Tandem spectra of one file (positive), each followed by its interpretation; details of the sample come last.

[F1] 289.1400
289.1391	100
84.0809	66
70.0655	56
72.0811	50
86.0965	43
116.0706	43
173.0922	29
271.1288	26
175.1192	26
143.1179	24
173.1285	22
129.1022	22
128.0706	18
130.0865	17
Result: Neutral losses: H2O to 271.1288. Ranked ion formulas (unconfirmed): C12H21N2O6+ (score 0.87, explains 100%). Top candidate: [M+H]+ of C12H20N2O6. If C12H21N2O6+: main product ions: 271.1288 C12H19N2O5+, 173.1285 C8H17N2O2+, 173.0922 C7H13N2O3+, 143.1179 C7H15N2O+, 130.0865 C6H12NO2+, 129.1022 C6H13N2O+, 128.0706 C6H10NO2+, 116.0706 C5H10NO2+, 86.0965 C5H12N+, 84.0809 C5H10N+, 72.0811 C4H10N+, 70.0655 C4H8N+. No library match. Retention time: 0.4 min.

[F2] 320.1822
138.0550	100 = C7H8NO2+
257.1132	55 = C11H17N2O5+ (C2H9NO lost)
97.0285	36 = C5H5O2+
187.1441	24 = C9H19N2O2+
84.0809	14 = C5H10N+
110.0602	10 = C6H8NO+
86.0965	10 = C5H12N+
139.0587	8
258.1161	8
70.0655	8 = C4H8N+
84.0446	8 = C4H6NO+
96.0444	7 = C5H6NO+
179.0813	7
197.0924	6
Result: Ion C13H26N3O6+, likely [M+H]+ of C13H25N3O6; structure open. This scan alone may not settle the call. (p = 0.75). Retention time: 0.5 min.
Chance of each structure for C13H25N3O6 [M+H]+: 0.15 Leu-Ser-Thr, CC(C)CC(N)C(=O)NC(CO)C(=O)NC(C(=O)O)C(C)O; 0.03 Ile-Ser-Thr, CCC(C)C(N)C(=O)NC(CO)C(=O)NC(C(=O)O)C(C)O; 0.82 other

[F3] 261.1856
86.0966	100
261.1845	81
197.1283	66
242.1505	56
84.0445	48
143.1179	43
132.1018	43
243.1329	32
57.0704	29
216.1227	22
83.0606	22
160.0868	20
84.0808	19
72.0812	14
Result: Small ions: 86.0966 C5H12N+, 84.0808 C5H10N+, 83.0606 C4H7N2+, 72.0812 C4H10N+, 57.0704 C4H9+. Formula: undetermined. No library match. Retention time: 0.8 min.

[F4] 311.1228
84.0809	100 = C5H10N+
136.0393	55 = C7H6NO2+
130.0863	36 = C6H12NO2+
311.1238	30 = C14H19N2O6+ (precursor)
110.0713	17
129.1023	15 = C6H13N2O+
70.0654	13 = C4H8N+
72.0811	13 = C4H10N+
147.1127	12 = C6H15N2O2+
128.0706	11 = C6H10NO2+
276.0903	11
85.0285	11 = C4H5O2+
81.0337	10 = C5H5O+
152.0567	10
Result: Best ion formula, uncertain: C14H19N2O6+. (p = 0.57). Retention time: 0.4 min.

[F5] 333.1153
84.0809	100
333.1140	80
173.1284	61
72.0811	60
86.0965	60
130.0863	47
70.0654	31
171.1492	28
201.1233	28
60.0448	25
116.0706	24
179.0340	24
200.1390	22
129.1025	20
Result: Small ions: 116.0706 C5H10NO2+, 86.0965 C5H12N+, 84.0809 C5H10N+, 72.0811 C4H10N+, 70.0654 C4H8N+, 60.0448 C2H6NO+. Formula: undetermined. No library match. Retention time: 0.5 min.

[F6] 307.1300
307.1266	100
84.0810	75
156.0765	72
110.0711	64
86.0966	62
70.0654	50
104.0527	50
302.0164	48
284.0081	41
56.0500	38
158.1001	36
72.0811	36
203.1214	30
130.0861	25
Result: Small ions: 86.0966 C5H12N+, 84.0810 C5H10N+, 72.0811 C4H10N+, 70.0654 C4H8N+, 56.0500 C3H6N+. Formula: undetermined. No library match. Retention time: 0.6 min.

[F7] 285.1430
98.0601	100 = C5H8NO+
70.0655	83 = C4H8N+
269.1129	81 = C12H17N2O5+ (CH4 lost)
222.1125	57 = C12H16NO3+ (CH5NO2 lost)
84.0810	46 = C5H10N+
116.0706	44 = C5H10NO2+
72.0811	30 = C4H10N+
235.1074	24 = C12H15N2O3+ (CH6O2 lost)
285.1457	20 = C13H21N2O5+ (precursor)
187.1075	19 = C8H15N2O3+ (C5H6O2 lost)
176.0709	16 = C10H10NO2+
152.0705	16 = C8H10NO2+
86.0965	16 = C5H12N+
124.0757	15 = C7H10NO+
Result: Best ion formula, uncertain: C13H21N2O5+. (p = 0.59). Retention time: 0.6 min.

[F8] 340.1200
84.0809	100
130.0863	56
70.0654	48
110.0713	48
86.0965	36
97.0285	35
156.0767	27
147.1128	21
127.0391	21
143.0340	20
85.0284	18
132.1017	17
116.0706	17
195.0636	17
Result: Small ions: 116.0706 C5H10NO2+, 86.0965 C5H12N+, 85.0284 C4H5O2+, 84.0809 C5H10N+, 70.0654 C4H8N+. Formula: undetermined. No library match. Retention time: 0.4 min.

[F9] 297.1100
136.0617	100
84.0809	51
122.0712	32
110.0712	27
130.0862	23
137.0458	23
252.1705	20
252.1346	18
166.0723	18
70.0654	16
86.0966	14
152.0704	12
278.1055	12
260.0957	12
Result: Small ions: 86.0966 C5H12N+, 84.0809 C5H10N+, 70.0654 C4H8N+. Formula: undetermined. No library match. Retention time: 0.4 min.

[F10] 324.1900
84.0809	100 = C5H10N+
60.0561	82
324.1920	61 = C16H26N3O4+ (precursor)
102.0913	50 = C5H12NO+
72.0811	42 = C4H10N+
130.0865	39 = C6H12NO2+
70.0655	36 = C4H8N+
86.0965	30 = C5H12N+
127.0866	26 = C6H11N2O+
120.0807	25 = C8H10N+
110.0713	19 = C5H8N3+
264.1333	19 = C13H18N3O3+ (C3H8O lost)
136.0757	17 = C8H10NO+
156.0770	13 = C6H10N3O2+
Result: Best ion formula, uncertain: C16H26N3O4+. (p = 0.78). Retention time: 0.6 min.

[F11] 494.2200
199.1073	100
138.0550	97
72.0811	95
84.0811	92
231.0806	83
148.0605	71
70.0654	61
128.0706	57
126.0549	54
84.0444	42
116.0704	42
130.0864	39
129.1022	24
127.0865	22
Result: Small ions: 116.0704 C5H10NO2+, 84.0811 C5H10N+, 84.0444 C4H6NO+, 72.0811 C4H10N+, 70.0654 C4H8N+. Formula: undetermined. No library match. Retention time: 0.5 min.

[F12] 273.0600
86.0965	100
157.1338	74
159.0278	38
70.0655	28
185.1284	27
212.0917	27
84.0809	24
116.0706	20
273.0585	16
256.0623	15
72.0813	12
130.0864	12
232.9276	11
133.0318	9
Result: Best ion formula, uncertain: C10H10N4NaO4+. Some main peaks are unassigned, so the spectrum may be mixed. Retention time: 0.7 min.

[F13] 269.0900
137.0458	100 = C5H5N4O+
152.0567	32
136.0618	13
84.0809	5 = C5H10N+
138.0498	5
182.0812	5 = C9H12NO3+ (CHN3O2 lost)
Result: [M+H]+ of C10H12N4O5; best candidate, uncertain: Inosine, O=c1nc[nH]c2c1ncn2C1OC(CO)C(O)C1O. (p = 0.68). Retention time: 0.4 min.
Chance of each structure for C10H12N4O5 [M+H]+: 0.68 Inosine, O=c1nc[nH]c2c1ncn2C1OC(CO)C(O)C1O; 0.04 Allopurinol riboside, OCC1OC(n2ncc3c(O)ncnc32)C(O)C1O; 0.28 other

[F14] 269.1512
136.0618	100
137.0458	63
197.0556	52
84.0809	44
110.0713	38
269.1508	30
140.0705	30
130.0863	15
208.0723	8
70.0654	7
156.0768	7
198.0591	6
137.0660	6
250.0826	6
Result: Small ions: 84.0809 C5H10N+, 70.0654 C4H8N+. Formula: undetermined. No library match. Retention time: 0.4 min.

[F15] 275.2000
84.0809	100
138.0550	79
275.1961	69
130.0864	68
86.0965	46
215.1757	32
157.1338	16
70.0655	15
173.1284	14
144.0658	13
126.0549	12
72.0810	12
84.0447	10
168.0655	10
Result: Small ions: 86.0965 C5H12N+, 84.0809 C5H10N+, 72.0810 C4H10N+, 70.0655 C4H8N+. Formula: undetermined. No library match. Retention time: 0.6 min.

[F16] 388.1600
166.0863	100 = C9H12NO2+
84.0809	50 = C5H10N+
86.0966	47 = C5H12N+
129.1022	32
180.1020	30 = C10H14NO2+
130.0863	28 = C6H12NO2+
208.0968	27 = C11H14NO3+
147.1129	26
70.0655	22 = C4H8N+
127.0390	19 = C6H7O3+
388.1641	19 = C17H26NO9+ (precursor)
175.1191	17
109.0285	14 = C6H5O2+
371.2282	14
Result: Ion C17H26NO9+, likely [M+H]+ of C17H25NO9; structure open. This scan alone may not settle the call. (p = 0.75). Retention time: 0.4 min.

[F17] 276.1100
138.0549	100 = C7H8NO2+
176.0818	29 = C9H10N3O+
97.0284	25 = C5H5O2+
159.0278	22
232.0716	21
84.0809	19 = C5H10N+
126.0549	19 = C6H8NO2+
217.1184	18
143.1178	17 = C7H15N2O+
86.0965	16 = C5H12N+
72.0811	14 = C4H10N+
144.0655	14
98.0600	13 = C5H8NO+
199.1072	13
Result: Best ion formula, uncertain: C12H19KN3O2+. This ion alone may not settle the call. (p = 0.74). Retention time: 0.4 min.

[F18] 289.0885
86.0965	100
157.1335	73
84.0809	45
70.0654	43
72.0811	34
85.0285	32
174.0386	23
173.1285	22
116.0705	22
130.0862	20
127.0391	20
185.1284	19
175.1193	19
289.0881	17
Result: Small ions: 86.0965 C5H12N+, 85.0285 C4H5O2+, 84.0809 C5H10N+, 72.0811 C4H10N+, 70.0654 C4H8N+. Formula: undetermined. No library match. Retention time: 0.5 min.

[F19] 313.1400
84.0809	100 = C5H10N+
70.0654	90 = C4H8N+
110.0714	67
137.0457	62
313.1396	57 = C14H21N2O6+ (precursor)
295.1293	50 = C14H19N2O5+ (H2O lost)
116.0707	42 = C5H10NO2+
133.0318	37
126.0547	35 = C6H8NO2+
72.0812	34 = C4H10N+
122.0713	31
156.0769	31
296.1119	30 = C14H18NO6+ (NH3 lost)
184.0970	30 = C9H14NO3+
Result: Best ion formula, uncertain: C14H21N2O6+. (p = 0.68). Retention time: 0.5 min.
Chance of each structure for C14H20N2O6 [M+H]+: 0.12 O=C(O)CCC(=O)N1CCCC1C(=O)N1CCCC1C(=O)O (in silico); 0.88 other

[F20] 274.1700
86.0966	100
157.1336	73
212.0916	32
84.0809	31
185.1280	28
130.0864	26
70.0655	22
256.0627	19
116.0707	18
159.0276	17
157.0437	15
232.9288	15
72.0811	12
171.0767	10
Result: Small ions: 86.0966 C5H12N+, 84.0809 C5H10N+, 72.0811 C4H10N+, 70.0655 C4H8N+. Formula: undetermined. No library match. Retention time: 0.7 min.

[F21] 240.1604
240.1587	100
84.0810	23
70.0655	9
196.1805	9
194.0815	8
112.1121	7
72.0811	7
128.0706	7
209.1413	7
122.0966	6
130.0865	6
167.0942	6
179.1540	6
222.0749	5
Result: Small ions: 122.0966 C8H12N+, 112.1121 C7H14N+, 84.0810 C5H10N+, 72.0811 C4H10N+, 70.0655 C4H8N+. Formula: undetermined. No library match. Retention time: 0.6 min.

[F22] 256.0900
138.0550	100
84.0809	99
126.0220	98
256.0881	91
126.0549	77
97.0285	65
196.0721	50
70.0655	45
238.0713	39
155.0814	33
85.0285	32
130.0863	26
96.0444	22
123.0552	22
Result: Small ions: 85.0285 C4H5O2+, 70.0655 C4H8N+. Formula: undetermined. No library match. Retention time: 0.4 min.

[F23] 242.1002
242.1001	100 = C9H17NNaO5+ (precursor)
224.0907	19 = C9H15NNaO4+ (H2O lost)
86.0965	18 = C5H12N+
84.0809	15 = C5H10N+
70.0655	12 = C4H8N+
197.1280	12
84.0446	11 = C4H6NO+
112.0369	9 = C3H7NNaO2+
153.0526	9 = C6H10NaO3+ (C3H7NO2 lost)
83.0604	7
72.0812	7 = C4H10N+
132.1017	6 = C6H14NO2+
178.0862	5
165.0907	5
Result: [M+Na]+ of C9H17NO5; best candidate, uncertain: pantothenic acid, CC(C)(CO)C(O)C(=O)NCCC(=O)O. (p = 0.62). Retention time: 0.7 min.
Chance of each structure for C9H17NO5 [M+Na]+: 0.62 pantothenic acid, CC(C)(CO)C(O)C(=O)NCCC(=O)O; 0.38 other

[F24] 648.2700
191.1026	100 = C7H15N2O4+
128.0706	71 = C6H10NO2+
138.0549	65 = C7H8NO2+
320.1449	49
173.0920	39 = C7H13N2O3+
186.0758	31 = C8H12NO4+
168.0655	27 = C8H10NO3+
301.1395	26 = C13H21N2O6+
463.2028	21
144.0653	12 = C6H10NO3+
257.1126	9 = C11H17N2O5+
302.1380	8
126.0549	7 = C6H8NO2+
419.2444	6
Result: Ion C26H42N5O14+, likely [M+H]+ of C26H41N5O14; structure open. (p = 0.79). Retention time: 0.6 min.
Chance of each structure: 0.21 CC(=O)NC1C2OCC(O2)C(O)C1OC(C)C(=O)NC(C)C(=O)NC(CCC(=O)NC(CCCC(N)C(=O)O)C(=O)O)C(=O)O as [M+H]+; 0.13 CC(=O)NC1C(O)OC(CO)C(O)C1OC(C)C(=O)NC(C)C(=O)NC(CCC(=O)NC(CCCC(N)C(=O)O)C(=O)O)C(=O)O as [M+H-H2O]+; 0.66 other

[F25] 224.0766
178.0724	100 = C7H8N5O+ (CH2O2 lost)
162.0550	91
224.0765	26 = C8H10N5O3+ (precursor)
108.0444	13 = C6H6NO+
163.0587	12
84.0810	11 = C5H10N+
179.0754	8
72.0820	8
206.0439	8
165.0546	8
93.0700	6
178.0505	5
121.0647	4
153.0406	4 = C5H5N4O2+ (C3H5NO lost)
Result: Ion C8H10N5O3+, likely [M+H]+ of C8H9N5O3; structure open. This scan alone may not settle the call. (p = 0.92). Retention time: 0.5 min.
Chance of each structure for C8H9N5O3 [M+H]+: 0.23 2-[(6-oxo-1,7-dihydropurin-2-yl)amino]propanoic acid, CC(Nc1nc2nc[nH]c2c(=O)[nH]1)C(=O)O; 0.77 other

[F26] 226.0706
84.0809	100
140.0342	79 = C6H6NO3+ (C4H6O2 lost)
226.0717	70 = C10H12NO5+ (precursor)
96.0444	51 = C5H6NO+
116.0706	44
208.0605	36 = C10H10NO4+ (H2O lost)
70.0655	33 = C4H8N+
87.0442	30 = C4H7O2+
84.0446	25 = C4H6NO+
209.1282	24
85.0286	23 = C4H5O2+
209.0923	19
86.0602	18 = C4H8NO+
130.0863	16
Result: Ion C10H12NO5+, likely [M+H]+ of C10H11NO5; structure open. (p = 0.80). Retention time: 0.4 min.

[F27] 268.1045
137.0458	100 = C5H5N4O+
136.0618	42 = C5H6N5+ protonated adenine
152.0567	21 = C5H6N5O+
197.0556	10 = C8H9N2O4+ (C2H5N3 lost)
84.0809	8 = C5H10N+
110.0713	6 = C5H8N3+
150.0550	5 = C8H8NO2+
Result: [M+H]+ of C10H13N5O4, probably Adenosine, Nc1ncnc2c1ncn2C1OC(CO)C(O)C1O. (p = 0.77). Retention time: 0.4 min.
Chance of each structure for C10H13N5O4 [M+H]+: 0.77 Adenosine, Nc1ncnc2c1ncn2C1OC(CO)C(O)C1O; 0.23 other

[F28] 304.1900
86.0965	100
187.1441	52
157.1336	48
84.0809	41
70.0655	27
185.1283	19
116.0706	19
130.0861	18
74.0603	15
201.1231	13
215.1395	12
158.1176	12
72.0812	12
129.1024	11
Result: Small ions: 116.0706 C5H10NO2+, 86.0965 C5H12N+, 84.0809 C5H10N+, 74.0603 C3H8NO+, 72.0812 C4H10N+, 70.0655 C4H8N+. Formula: undetermined. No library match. Retention time: 0.6 min.

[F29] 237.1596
120.0808	100 = C8H10N+
220.1333	51 = C13H18NO2+ (NH3 lost)
72.0810	42 = C4H10N+
237.1596	29 = C13H21N2O2+ (precursor)
192.1019	23 = C11H14NO2+ (C2H7N lost)
213.9226	20
86.0965	19 = C5H12N+
84.0808	19 = C5H10N+
107.0491	17 = C7H7O+
132.0806	15 = C9H10N+
149.0596	10 = C9H9O2+ (C4H12N2 lost)
121.0842	10
178.0861	9 = C10H12NO2+ (C3H9N lost)
221.1370	8
Result: [M+H]+ of C13H20N2O2; best candidate, uncertain: N-(4-aminobutyl)-3-(4-hydroxyphenyl)propanimidic acid, NCCCCNC(=O)CCc1ccc(O)cc1. (p = 0.61). Retention time: 0.8 min.
Chance of each structure for C13H20N2O2 [M+H]+: 0.61 N-(4-aminobutyl)-3-(4-hydroxyphenyl)propanimidic acid, NCCCCNC(=O)CCc1ccc(O)cc1; 0.05 N-(4-aminobutyl)-3-(2-hydroxyphenyl)propanamide, NCCCCNC(=O)CCc1ccccc1O; 0.34 other

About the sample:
Sample origin: Mus musculus
Acquired on: Q Exactive
Study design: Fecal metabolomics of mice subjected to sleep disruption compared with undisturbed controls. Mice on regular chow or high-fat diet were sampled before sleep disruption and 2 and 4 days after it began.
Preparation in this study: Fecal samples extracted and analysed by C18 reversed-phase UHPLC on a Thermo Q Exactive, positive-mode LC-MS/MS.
Method: C18 RP UHPLC, Q Exactive, positive mode
Treatment: sleep disruption
Time: before sleep disruption
Latitude and longitude as deposited: 42.06 N, 87.67 W
Medium: regular chow diet
Strain: C57BL/6N
Material: feces
Project: ONR MouseStudy
Tags: Sleep Disruption
